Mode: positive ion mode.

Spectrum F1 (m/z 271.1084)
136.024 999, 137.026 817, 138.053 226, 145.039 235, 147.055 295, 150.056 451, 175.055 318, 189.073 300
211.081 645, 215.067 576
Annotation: Ion formula probably C15H15N2O3+. Much of the strong signal is not assigned to this ion. Observed at 0.4 min.

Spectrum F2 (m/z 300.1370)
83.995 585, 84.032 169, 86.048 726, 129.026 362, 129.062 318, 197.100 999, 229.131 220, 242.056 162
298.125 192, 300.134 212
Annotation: No confident formula. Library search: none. Observed at 1.5 min.

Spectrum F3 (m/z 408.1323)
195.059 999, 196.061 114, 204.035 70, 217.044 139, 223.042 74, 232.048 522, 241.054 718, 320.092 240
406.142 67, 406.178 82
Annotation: No confident formula. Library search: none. Observed at 2.2 min.

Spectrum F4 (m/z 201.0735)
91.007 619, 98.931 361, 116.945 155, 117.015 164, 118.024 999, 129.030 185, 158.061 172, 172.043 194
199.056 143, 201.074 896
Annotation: No confident formula. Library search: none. Observed at 3.7 min.

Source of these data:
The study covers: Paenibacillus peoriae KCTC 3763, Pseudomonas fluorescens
Acquired on: impact HD
Study design: Bacterial strains (Paenibacillus peoriae, Pseudomonas fluorescens and an unknown Paenibacillus) were grown on ground coffee and sampled over a time course of 0 to 7 days. Coffee without inoculum serves as a matrix control.
Sample: time: day 0; material: ground coffee culture extract; extract: 50% methanol in water
Study: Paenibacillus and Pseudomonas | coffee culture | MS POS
Tags: Coffee, Microbial culture
